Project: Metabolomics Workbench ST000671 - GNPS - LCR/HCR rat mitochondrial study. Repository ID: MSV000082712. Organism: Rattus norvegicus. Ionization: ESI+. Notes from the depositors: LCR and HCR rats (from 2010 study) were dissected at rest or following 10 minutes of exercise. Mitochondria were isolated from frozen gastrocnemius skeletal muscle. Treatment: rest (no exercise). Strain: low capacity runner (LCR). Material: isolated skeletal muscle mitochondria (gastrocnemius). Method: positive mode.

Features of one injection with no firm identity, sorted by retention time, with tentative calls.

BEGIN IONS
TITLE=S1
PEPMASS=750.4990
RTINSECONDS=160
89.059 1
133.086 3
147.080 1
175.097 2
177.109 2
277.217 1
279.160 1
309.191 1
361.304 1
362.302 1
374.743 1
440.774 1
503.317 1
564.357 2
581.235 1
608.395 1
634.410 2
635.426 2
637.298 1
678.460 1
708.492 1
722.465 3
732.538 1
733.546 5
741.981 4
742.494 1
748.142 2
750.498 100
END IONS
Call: Precursor loses C2H2O to 708.492. Low-mass fragments fit 133.086 C6H13O3+, 89.059 C4H9O2+. Often a marker: 133.086 (polyethylene glycol unit), 89.059 (polyethylene glycol unit); isomers are possible. No formula scored well. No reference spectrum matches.

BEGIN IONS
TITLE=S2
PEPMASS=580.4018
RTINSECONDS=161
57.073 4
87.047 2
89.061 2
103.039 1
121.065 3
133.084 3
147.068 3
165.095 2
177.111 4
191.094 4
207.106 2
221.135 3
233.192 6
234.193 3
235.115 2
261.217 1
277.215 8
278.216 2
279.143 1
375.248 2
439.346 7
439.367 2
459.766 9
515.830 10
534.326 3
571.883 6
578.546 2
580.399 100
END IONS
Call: Low-mass fragments fit 121.065 C8H9O+, 103.039 C4H7O3+. No formula scored well. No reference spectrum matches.

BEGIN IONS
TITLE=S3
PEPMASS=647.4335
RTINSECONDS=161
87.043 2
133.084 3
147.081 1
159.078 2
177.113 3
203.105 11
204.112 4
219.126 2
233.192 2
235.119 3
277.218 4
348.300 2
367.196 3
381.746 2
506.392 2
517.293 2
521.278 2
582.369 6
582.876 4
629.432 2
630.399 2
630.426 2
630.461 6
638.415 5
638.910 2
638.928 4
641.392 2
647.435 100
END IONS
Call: Low-mass fragments fit 87.043 C4H7O2+. No formula scored well. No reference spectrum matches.
